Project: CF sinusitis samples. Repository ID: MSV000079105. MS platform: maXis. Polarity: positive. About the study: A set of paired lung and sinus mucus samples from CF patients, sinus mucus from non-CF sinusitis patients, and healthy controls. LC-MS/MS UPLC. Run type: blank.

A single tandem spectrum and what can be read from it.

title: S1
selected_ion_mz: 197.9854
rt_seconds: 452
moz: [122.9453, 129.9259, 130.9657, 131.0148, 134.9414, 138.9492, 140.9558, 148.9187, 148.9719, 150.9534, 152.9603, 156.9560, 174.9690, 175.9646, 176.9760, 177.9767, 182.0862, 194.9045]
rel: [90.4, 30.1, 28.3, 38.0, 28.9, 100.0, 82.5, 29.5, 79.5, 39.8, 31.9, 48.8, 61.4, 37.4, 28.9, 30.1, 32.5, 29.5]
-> Reads as inorganic or metal-containing ion.
